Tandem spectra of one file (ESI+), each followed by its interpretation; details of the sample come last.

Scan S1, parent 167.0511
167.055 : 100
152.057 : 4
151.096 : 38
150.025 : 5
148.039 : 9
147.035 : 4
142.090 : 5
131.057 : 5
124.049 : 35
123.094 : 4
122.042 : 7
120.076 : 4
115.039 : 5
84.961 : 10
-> Precursor loses NH3 to 150.025. RT = 32 s

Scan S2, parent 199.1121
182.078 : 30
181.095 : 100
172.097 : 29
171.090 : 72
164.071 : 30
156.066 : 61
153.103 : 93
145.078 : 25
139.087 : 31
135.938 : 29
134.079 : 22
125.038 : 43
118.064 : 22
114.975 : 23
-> Unassigned. RT = 36 s

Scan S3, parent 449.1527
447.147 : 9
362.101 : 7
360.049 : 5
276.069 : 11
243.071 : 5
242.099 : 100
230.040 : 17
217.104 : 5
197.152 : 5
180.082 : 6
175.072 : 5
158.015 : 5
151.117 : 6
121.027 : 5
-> No annotation. RT = 58 s

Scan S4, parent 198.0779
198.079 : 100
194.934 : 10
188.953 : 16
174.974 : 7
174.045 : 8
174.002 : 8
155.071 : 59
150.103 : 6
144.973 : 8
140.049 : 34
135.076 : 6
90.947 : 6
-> Precursor loses HNCO to 155.071. By mass alone: 155.071 C8H11O3+, 150.103 C8H12N3+. RT = 101 s

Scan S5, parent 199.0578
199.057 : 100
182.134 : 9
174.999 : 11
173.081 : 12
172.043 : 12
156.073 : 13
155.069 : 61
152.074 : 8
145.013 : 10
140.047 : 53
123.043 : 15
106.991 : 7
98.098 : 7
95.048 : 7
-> Precursor loses CO2 to 155.069. RT = 106 s

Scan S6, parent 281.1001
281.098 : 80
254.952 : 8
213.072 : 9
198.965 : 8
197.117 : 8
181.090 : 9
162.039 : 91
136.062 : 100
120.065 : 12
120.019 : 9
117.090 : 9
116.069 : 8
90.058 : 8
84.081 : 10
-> Likely formula C10H12N6O4 ([M+H]+, ion C10H13N6O4+). RT = 109 s.
Peaks: m/z 84.081 C5H10N+ loss of C5H3N5O4 | m/z 120.065 C4H10NO3+ loss of C6H3N5O | m/z 136.062 C5H6N5+ loss of C5H7NO4 | m/z 213.072 C6H9N6O3+ loss of C4H4O | m/z 281.098 precursor

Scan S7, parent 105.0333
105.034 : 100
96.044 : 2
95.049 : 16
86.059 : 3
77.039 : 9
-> Best ion formula, uncertain: C7H5O+. This scan alone may not settle the call. RT = 116 s

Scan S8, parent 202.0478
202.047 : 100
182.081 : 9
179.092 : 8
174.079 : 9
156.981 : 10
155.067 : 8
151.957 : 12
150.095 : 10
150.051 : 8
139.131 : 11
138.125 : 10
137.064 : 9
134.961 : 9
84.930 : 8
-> Composition C9H9NNaO3+; not identified further. This ion alone may not settle the call. RT = 116 s

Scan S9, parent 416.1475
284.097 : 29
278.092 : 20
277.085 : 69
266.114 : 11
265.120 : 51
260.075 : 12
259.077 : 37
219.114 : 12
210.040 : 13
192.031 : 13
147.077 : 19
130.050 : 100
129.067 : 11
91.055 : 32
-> By mass alone: 147.077 C5H11N2O3+, 130.050 C5H8NO3+, 91.055 C7H7+. RT = 130 s

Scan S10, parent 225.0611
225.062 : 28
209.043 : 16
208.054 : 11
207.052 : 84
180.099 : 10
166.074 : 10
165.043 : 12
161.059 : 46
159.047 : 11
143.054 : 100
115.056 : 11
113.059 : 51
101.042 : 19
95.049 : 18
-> Best ion formula, uncertain: C8H17O3S2+. This scan alone may not settle the call. RT = 136 s

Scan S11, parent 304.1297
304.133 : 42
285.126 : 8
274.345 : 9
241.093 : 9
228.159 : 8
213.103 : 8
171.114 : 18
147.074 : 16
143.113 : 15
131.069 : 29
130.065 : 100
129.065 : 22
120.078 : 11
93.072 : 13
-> Likely formula C15H17N3O4 ([M+H]+, ion C15H18N3O4+). Class: Carboxylic acids and derivatives. RT = 145 s.
Chance of each structure for C15H17N3O4 [M+H]+: indol-3-ylacetylglutamine, NC(=O)CCC(NC(=O)Cc1c[nH]c2ccccc12)C(=O)O: 0.20 | none of these: 0.80
Peaks: m/z 129.065 C5H9N2O2+ loss of C10H9NO2 | m/z 130.065 C9H8N+ loss of C6H10N2O4 | m/z 213.103 C13H13N2O+ loss of C2H5NO3

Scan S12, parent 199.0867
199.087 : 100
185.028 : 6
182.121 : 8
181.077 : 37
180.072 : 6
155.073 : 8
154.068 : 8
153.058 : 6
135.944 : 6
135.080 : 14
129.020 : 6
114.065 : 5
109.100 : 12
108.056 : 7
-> Best ion formula, uncertain: C12H11N2O+. This spectrum alone may not be enough to confirm it. RT = 152 s

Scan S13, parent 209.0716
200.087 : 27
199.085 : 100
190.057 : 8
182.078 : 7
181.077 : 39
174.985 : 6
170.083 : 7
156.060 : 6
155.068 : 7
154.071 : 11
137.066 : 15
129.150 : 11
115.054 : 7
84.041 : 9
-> Precursor loses CO to 181.077. By mass alone: 115.054 C9H7+. RT = 153 s

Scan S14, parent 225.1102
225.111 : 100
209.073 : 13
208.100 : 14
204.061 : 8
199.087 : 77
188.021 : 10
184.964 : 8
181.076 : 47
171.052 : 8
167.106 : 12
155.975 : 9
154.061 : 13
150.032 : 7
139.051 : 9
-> By mass alone: 154.061 C6H8N3O2+. RT = 155 s

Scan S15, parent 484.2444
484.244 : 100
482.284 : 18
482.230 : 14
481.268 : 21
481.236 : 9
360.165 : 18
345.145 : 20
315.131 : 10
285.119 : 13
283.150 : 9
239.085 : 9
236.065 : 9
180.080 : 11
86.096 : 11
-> By mass alone: 86.096 C5H12N+. RT = 192 s

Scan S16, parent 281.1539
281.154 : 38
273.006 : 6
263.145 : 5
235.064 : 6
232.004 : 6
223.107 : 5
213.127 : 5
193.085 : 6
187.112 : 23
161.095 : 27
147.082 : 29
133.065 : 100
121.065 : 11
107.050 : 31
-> Best ion formula, uncertain: C19H21O2+. This ion alone may not settle the call. RT = 224 s.
Peaks: m/z 107.050 C7H7O+ loss of C12H14O | m/z 121.065 C8H9O+ loss of C11H12O | m/z 133.065 C9H9O+ loss of C10H12O | m/z 187.112 C13H15O+ loss of C6H6O | m/z 213.127 C15H17O+ loss of C4H4O | m/z 281.154 precursor

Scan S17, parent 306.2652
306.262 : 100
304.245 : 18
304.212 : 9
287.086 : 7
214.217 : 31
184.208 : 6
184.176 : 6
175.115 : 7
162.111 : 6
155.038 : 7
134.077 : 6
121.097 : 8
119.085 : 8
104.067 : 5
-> Unassigned. RT = 256 s

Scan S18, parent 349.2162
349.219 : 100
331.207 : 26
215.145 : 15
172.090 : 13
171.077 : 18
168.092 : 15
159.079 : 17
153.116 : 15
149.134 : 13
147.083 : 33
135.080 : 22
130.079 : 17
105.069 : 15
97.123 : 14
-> Precursor loses H2O to 331.207. RT = 277 s

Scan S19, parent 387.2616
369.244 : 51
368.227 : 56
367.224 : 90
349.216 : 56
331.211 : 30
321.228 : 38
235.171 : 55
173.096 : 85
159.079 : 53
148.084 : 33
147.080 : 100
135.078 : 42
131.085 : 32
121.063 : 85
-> Unknown. RT = 279 s

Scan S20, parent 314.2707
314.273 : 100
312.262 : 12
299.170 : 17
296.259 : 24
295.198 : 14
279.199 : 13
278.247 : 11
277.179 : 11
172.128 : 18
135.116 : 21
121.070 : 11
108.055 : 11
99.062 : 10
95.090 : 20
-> Precursor loses H2O to 296.259. RT = 280 s

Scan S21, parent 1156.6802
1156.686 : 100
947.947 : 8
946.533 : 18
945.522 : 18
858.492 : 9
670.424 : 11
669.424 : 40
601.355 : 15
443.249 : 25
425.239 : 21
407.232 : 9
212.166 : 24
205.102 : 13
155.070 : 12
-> By mass alone: 155.070 C8H11O3+. RT = 302 s

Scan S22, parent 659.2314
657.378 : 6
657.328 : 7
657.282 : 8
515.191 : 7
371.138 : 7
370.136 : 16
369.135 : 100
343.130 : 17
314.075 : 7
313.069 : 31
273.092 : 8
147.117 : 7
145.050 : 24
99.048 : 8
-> Best ion formula, uncertain: C33H39O14+. RT = 302 s

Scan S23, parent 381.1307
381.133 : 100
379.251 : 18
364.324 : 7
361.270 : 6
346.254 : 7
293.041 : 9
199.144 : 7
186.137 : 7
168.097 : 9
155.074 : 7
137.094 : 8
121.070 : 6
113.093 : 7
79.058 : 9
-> Best ion formula, uncertain: C20H22NaO6+. This scan alone may not settle the call. RT = 325 s

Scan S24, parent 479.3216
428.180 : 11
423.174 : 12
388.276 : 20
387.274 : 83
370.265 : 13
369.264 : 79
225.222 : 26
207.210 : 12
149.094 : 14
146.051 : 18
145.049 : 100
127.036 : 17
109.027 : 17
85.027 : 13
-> Best ion formula, uncertain: C24H47O9+. RT = 327 s.
Peaks: m/z 145.049 C6H9O4+ | m/z 207.210 C15H27+ | m/z 225.222 C15H29O+ | m/z 369.264 C21H37O5+ loss of C3H10O4 | m/z 387.274 C21H39O6+ loss of C3H8O3

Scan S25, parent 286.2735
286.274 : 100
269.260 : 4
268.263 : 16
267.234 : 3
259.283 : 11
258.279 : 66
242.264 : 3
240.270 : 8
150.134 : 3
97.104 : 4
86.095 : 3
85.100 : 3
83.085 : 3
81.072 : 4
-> Composition C17H36NO2+; not identified further. This scan alone may not settle the call. RT = 399 s.
Peaks: m/z 83.085 C6H11+ | m/z 85.100 C6H13+ | m/z 258.279 C16H36NO+ loss of CO | m/z 268.263 C17H34NO+ loss of H2O | m/z 286.274 precursor

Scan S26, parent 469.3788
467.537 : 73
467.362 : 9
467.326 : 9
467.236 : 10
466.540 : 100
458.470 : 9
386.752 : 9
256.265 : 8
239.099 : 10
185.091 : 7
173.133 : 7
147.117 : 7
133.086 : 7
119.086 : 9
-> By mass alone: 173.133 C13H17+, 147.117 C11H15+, 133.086 C6H13O3+, 119.086 C9H11+. RT = 512 s

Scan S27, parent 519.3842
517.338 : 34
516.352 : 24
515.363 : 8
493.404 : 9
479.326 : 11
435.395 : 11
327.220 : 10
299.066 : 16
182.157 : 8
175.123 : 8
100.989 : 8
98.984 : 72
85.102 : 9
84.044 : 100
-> By mass alone: 85.102 C6H13+, 84.044 C4H6NO+. RT = 546 s

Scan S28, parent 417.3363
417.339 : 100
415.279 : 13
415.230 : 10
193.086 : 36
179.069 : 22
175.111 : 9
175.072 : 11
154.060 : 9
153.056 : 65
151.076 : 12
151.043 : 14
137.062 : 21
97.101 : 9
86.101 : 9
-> By mass alone: 97.101 C7H13+. RT = 551 s

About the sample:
Organism or sample type: Homo sapiens
Mass spectrometer: maXis
Study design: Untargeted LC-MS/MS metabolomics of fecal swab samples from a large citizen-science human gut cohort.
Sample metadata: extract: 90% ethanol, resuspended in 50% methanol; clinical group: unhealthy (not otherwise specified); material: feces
Study: AmericanGut3K dataset
